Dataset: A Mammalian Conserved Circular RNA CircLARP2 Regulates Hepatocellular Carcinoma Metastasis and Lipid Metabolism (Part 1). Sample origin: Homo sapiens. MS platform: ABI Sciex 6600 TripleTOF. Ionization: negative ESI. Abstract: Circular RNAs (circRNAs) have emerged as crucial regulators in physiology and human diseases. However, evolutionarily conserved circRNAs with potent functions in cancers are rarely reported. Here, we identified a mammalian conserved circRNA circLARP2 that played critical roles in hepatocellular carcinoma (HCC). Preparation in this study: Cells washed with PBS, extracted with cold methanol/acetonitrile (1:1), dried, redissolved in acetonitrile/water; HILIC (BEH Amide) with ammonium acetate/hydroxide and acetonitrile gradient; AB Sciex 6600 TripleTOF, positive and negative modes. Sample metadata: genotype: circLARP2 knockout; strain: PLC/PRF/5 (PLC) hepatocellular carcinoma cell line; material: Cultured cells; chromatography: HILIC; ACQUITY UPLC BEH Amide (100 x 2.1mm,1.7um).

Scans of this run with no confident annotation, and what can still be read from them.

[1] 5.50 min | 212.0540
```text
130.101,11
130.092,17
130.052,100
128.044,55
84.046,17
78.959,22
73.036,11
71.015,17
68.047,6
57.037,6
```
Small ions: 84.046 C4H6NO-.

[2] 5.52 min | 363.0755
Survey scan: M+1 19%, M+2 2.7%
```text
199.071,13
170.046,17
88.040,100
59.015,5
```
Small ions: 88.040 C3H6NO2-, 59.015 C2H3O2-.

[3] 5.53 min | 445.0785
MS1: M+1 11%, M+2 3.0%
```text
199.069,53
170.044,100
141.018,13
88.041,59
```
Small ions: 88.041 C3H6NO2-. Tentative formulas, best first: C12H22N4O10PS- 0.09.

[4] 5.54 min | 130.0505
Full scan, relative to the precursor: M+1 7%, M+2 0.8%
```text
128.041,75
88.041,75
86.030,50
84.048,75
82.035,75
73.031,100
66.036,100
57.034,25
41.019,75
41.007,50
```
Composition C5H8NO3-; not identified further. Some main peaks are unassigned, so the spectrum may be mixed.

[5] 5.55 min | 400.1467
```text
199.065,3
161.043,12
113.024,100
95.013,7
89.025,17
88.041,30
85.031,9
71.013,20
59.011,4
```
Small ions: 113.024 C5H5O3-, 89.025 C3H5O3-, 88.041 C3H6NO2-. Commonly read as 113.024 (hexuronic acid or hexose fragment), 89.025 (lactate), though other structures fit.

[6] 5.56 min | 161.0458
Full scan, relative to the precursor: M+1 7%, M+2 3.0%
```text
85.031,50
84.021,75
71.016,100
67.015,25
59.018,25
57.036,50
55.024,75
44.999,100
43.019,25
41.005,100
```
Likely formula C6H10O5 ([M-H]-, ion C6H9O5-).

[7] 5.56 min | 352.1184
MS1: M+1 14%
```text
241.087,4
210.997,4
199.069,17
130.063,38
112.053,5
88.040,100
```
Small ions: 88.040 C3H6NO2-. Tentative formulas, best first: C12H22N3O7S- 0.15.

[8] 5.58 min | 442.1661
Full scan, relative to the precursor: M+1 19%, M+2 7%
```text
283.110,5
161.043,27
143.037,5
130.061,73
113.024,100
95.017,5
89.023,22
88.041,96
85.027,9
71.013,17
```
Small ions: 113.024 C5H5O3-, 89.023 C3H5O3-, 88.041 C3H6NO2-. Commonly read as 113.024 (hexuronic acid or hexose fragment), 89.023 (lactate), though other structures fit.

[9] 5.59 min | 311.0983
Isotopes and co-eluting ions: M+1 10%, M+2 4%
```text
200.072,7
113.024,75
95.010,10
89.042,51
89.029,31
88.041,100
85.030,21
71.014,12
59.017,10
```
Composition C11H19O10-; not identified further. Some main peaks are unassigned, so the spectrum may be mixed.

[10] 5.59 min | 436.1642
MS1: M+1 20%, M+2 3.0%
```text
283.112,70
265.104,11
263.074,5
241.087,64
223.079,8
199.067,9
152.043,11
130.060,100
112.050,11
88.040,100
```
Small ions: 112.050 C4H6N3O-, 88.040 C3H6NO2-.

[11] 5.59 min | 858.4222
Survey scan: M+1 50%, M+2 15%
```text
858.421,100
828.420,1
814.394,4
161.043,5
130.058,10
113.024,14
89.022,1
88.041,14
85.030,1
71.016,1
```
Small ions: 113.024 C5H5O3-, 88.041 C3H6NO2-, 85.030 C4H5O2-. Commonly read as 113.024 (hexuronic acid or hexose fragment), though other structures fit.

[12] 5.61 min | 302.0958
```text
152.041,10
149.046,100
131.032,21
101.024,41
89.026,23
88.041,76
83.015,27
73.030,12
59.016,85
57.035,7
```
Small ions: 101.024 C4H5O3-, 88.041 C3H6NO2-, 73.030 C3H5O2-, 57.035 C3H5O-.

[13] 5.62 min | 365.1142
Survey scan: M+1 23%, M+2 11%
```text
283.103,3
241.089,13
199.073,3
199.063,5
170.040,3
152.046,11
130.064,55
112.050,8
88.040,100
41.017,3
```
Small ions: 112.050 C4H6N3O-, 88.040 C3H6NO2-.

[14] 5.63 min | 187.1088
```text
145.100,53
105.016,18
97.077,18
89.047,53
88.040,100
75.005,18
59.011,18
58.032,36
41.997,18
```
[M-H]- of C8H16N2O3; best candidate, uncertain: N-alpha-acetyllysine, CC(=O)NC(CCCCN)C(=O)O. Confidence 0.53.
Annotated peaks: 88.040: C3H6NO2- | 97.077: C5H9N2-
Possible structures for C8H16N2O3 [M-H]- (probability): N-alpha-acetyllysine, CC(=O)NC(CCCCN)C(=O)O: 0.53 | none of these: 0.47

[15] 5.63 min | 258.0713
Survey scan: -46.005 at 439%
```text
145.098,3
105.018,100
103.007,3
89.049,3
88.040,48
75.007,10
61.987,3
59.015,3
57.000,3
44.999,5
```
Small ions: 88.040 C3H6NO2-. Tentative formulas, best first: C9H12N3O6- 0.14.

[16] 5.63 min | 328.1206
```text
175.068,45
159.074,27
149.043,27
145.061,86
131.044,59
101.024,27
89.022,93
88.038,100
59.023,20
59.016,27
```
Small ions: 101.024 C4H5O3-.

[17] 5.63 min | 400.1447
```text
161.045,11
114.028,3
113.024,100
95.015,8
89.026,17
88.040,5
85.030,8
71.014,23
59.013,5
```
Small ions: 113.024 C5H5O3-, 85.030 C4H5O2-, 71.014 C3H3O2-. Commonly read as 113.024 (hexuronic acid or hexose fragment), though other structures fit.

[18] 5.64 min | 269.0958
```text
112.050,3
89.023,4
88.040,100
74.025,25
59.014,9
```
Tentative formulas, best first: C12H17N2O3S- 0.81. Top candidate: [M-H]- of C12H18N2O3S. If C12H17N2O3S-: assigned ions: 89.023 C3H5O3-, 88.040 C3H6NO2-, 74.025 C2H4NO2-, 59.014 C2H3O2-.

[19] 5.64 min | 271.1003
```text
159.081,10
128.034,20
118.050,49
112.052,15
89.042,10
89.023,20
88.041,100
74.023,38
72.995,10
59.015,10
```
Small ions: 118.050 C4H8NO3-, 89.023 C3H5O3-, 59.015 C2H3O2-. Commonly read as 89.023 (lactate), though other structures fit.

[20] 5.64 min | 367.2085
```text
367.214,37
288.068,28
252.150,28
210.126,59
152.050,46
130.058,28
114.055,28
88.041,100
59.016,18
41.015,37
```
Likely formula C16H28N6O4 ([M-H]-, ion C16H27N6O4-). This scan alone may not settle the call. Confidence 0.70.
Annotated peaks: 88.041: C3H6NO2- | 114.055: C5H8NO2- | 152.050: C11H6N- | 210.126: C12H18O3-•
Possible structures for C16H28N6O4 [M-H]- (probability): H-arg-pro-pro-oh sulfate salt, NC(N)=NCCCC(N)C(=O)N1CCCC1C(=O)N1CCCC1C(=O)O: 0.31 | Pro-Arg-Pro, N=C(N)NCCCC(NC(=O)C1CCCN1)C(=O)N1CCCC1C(=O)O: 0.06 | none of these: 0.63

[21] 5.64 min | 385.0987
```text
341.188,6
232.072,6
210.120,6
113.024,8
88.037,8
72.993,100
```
Small ions: 113.024 C5H5O3-, 72.993 C2HO3-.

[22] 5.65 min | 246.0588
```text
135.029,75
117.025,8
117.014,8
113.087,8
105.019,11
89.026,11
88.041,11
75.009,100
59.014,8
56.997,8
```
Small ions: 105.019 C3H5O4-, 88.041 C3H6NO2-, 75.009 C2H3O3-, 59.014 C2H3O2-, 56.997 C2HO2-. Tentative formulas, best first: C10H13FNO3S- 0.10.

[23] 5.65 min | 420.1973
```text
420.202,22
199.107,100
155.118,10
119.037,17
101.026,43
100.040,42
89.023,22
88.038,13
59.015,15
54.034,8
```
Tentative composition C17H30N3O9-. Confidence 0.63.
Annotated peaks: 54.034: C3H4N- | 59.015: C2H3O2- | 89.023: C3H5O3- | 100.040: C4H6NO2- | 119.037: C7H5NO-• | 155.118: C8H15N2O- | 420.202: C17H30N3O9- precursor
Possible structures for C17H31N3O9 [M-H]- (probability): CC(=O)NC1C(OC(C)C(NC(=O)C(N)C(C)C)C(=O)O)OC(CO)C(O)C1O (in silico): 0.06 | CC(=O)NC1C(OC(C)C(N)C(=O)NC(C(=O)O)C(C)C)OC(CO)C(O)C1O (in silico): 0.04 | none of these: 0.90

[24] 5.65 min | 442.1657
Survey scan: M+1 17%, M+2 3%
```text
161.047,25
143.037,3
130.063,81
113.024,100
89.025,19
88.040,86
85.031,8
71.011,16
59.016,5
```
Small ions: 113.024 C5H5O3-, 89.025 C3H5O3-, 88.040 C3H6NO2-. Commonly read as 113.024 (hexuronic acid or hexose fragment), 89.025 (lactate), though other structures fit. Tentative formulas, best first: C15H28N3O12- 0.11.

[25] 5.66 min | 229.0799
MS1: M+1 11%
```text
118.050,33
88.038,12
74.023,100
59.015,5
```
Small ions: 118.050 C4H8NO3-, 59.015 C2H3O2-.

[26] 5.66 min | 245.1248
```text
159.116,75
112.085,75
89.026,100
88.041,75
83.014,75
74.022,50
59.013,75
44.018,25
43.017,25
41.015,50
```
Likely formula C9H18N4O4 ([M-H]-, ion C9H17N4O4-). This scan alone may not settle the call. Confidence 0.72.
Annotated peaks: 83.014: C4H3O2- | 88.041: C3H6NO2-

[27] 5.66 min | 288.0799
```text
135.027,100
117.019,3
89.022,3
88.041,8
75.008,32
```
Small ions: 88.041 C3H6NO2-, 75.008 C2H3O3-.

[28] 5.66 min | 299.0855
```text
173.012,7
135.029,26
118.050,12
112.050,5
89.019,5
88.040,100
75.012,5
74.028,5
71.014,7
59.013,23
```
Small ions: 118.050 C4H8NO3-, 88.040 C3H6NO2-, 71.014 C3H3O2-.

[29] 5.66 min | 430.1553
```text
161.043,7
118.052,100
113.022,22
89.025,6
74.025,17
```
Tentative composition C15H28NO13-. Confidence 0.50.
Annotated peaks: 74.025: C2H4NO2- | 89.025: C3H5O3- | 118.052: C4H8NO3-

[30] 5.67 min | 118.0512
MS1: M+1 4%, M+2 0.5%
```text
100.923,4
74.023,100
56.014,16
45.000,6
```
Composition C4H8NO3-; not identified further. This scan alone may not settle the call. Some main peaks are unassigned, so the spectrum may be mixed.

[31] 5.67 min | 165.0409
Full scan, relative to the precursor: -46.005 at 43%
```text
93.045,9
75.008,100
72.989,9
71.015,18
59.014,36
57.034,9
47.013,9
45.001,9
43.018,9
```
Tentative composition C5H9O6-. This scan alone may not settle the call. Confidence 0.90.
Annotated peaks: 43.018: C2H3O- | 47.013: CH3O2- | 57.034: C3H5O- | 59.014: C2H3O2- | 75.008: C2H3O3-

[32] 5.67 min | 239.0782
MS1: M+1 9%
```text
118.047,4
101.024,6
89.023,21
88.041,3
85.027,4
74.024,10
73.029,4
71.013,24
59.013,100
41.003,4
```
Tentative formulas, best first: C9H11N4O4- 0.89. Top candidate: [M-H]- of C9H12N4O4. If C9H11N4O4-: main product ions: 101.024 C4H5O3-, 89.023 C3H5O3-, 74.024 C2H4NO2-, 73.029 C3H5O2-, 41.003 C2HO-.

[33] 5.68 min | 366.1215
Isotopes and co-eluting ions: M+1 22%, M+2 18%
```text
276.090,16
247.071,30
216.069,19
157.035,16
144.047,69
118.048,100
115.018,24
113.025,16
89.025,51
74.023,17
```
Small ions: 89.025 C3H5O3-. Commonly read as 89.025 (lactate), though other structures fit.

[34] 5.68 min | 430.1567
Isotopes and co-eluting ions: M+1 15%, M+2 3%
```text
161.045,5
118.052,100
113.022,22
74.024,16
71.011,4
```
Tentative composition C15H28NO13-. Confidence 0.50.
Annotated peaks: 74.024: C2H4NO2- | 118.052: C4H8NO3- | 161.045: C6H9O5-
